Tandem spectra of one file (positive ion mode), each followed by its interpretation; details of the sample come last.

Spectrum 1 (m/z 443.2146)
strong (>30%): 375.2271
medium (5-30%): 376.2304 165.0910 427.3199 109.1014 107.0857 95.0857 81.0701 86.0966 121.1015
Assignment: By mass alone: 121.1015 C9H13+, 109.1014 C8H13+, 107.0857 C8H11+, 95.0857 C7H11+, 86.0966 C5H12N+, 81.0701 C6H9+. Observed at 6.7 min.

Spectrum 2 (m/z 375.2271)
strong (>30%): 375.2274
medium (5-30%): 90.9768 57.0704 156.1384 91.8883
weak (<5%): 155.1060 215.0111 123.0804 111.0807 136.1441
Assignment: By mass alone: 156.1384 C9H18NO+, 123.0804 C8H11O+, 111.0807 C7H11O+, 57.0704 C4H9+. Observed at 6.8 min.

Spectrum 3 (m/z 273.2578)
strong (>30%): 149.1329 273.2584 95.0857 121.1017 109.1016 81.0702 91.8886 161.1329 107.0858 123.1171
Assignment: By mass alone: 161.1329 C12H17+, 149.1329 C11H17+, 123.1171 C9H15+, 121.1017 C9H13+, 109.1016 C8H13+, 107.0858 C8H11+, 95.0857 C7H11+, 81.0702 C6H9+. Observed at 6.8 min.

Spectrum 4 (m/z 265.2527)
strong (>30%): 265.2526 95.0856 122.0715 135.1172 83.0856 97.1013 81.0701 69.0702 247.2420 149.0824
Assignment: C18H33O+; most likely C18H34O2 as [M+H-H2O]+. No structure assigned. Class: Fatty Acyls. Confidence 0.90. Observed at 7.1 min.
Peak formulas, by exact mass: 265.2526 precursor; 247.2420 C18H31+ (H2O lost); 135.1172 C10H15+; 97.1013 C7H13+; 95.0856 C7H11+; 83.0856 C6H11+; 81.0701 C6H9+; 69.0702 C5H9+

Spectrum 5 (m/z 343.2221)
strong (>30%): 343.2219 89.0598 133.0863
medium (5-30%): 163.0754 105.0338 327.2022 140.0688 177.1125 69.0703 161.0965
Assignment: Tentative formulas, best first: C17H31N2O5+, score 0.13. By mass alone: 133.0863 C6H13O3+, 89.0598 C4H9O2+, 69.0703 C5H9+. Possible markers: 133.0863 (polyethylene glycol unit), 89.0598 (polyethylene glycol unit). Observed at 7.1 min.

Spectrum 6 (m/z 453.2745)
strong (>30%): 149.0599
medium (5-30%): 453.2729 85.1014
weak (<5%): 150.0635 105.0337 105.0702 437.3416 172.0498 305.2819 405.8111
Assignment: Tentative composition C27H37N2O4+. Confidence 0.86. Observed at 7.2 min.
Peak formulas, by exact mass: 453.2729 precursor; 149.0599 C9H9O2+; 105.0702 C8H9+; 105.0337 C7H5O+; 85.1014 C6H13+

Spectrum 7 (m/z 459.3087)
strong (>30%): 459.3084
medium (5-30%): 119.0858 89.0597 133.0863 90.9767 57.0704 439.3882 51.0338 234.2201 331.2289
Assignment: Tentative composition C26H44NaO5+. Confidence 0.72. Observed at 7.3 min.
Peak formulas, by exact mass: 459.3084 precursor; 119.0858 C9H11+; 57.0704 C4H9+

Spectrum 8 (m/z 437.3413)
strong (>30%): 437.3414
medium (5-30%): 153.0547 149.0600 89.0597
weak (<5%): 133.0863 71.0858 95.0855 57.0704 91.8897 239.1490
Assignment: Tentative composition C30H45O2+. A better scan would help confirm this. Observed at 7.4 min.

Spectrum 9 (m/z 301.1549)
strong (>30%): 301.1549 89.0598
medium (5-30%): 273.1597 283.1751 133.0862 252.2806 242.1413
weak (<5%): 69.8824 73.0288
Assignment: Tentative composition C17H21N2O3+. Confidence 0.71. Observed at 7.6 min.
Peak formulas, by exact mass: 301.1549 precursor; 273.1597 C16H21N2O2+ (CO lost); 242.1413 C15H18N2O+•; 73.0288 C3H5O2+

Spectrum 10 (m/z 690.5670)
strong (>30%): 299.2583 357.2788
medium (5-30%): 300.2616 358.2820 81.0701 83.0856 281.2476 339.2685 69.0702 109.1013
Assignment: C42H76NO6+; most likely C42H72O6 as [M+NH4]+. No structure assigned. Confidence 0.74. Observed at 8.1 min.
Peak formulas, by exact mass: 357.2788 C24H37O2+; 339.2685 C24H35O+; 299.2583 C18H35O3+; 281.2476 C18H33O2+; 109.1013 C8H13+; 83.0856 C6H11+; 81.0701 C6H9+; 69.0702 C5H9+

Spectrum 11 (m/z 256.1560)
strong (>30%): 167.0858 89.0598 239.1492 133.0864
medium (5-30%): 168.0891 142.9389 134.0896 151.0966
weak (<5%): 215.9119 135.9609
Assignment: By mass alone: 151.0966 C6H15O4+, 133.0864 C6H13O3+, 89.0598 C4H9O2+. Possible markers: 133.0864 (polyethylene glycol unit), 89.0598 (polyethylene glycol unit). Observed at 9.0 min.

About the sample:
Sample origin: Homo sapiens
Acquired on: Q Exactive
Study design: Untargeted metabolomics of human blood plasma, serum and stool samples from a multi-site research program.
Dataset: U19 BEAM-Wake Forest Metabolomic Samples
Keywords: Serum, Plasma, Fecal
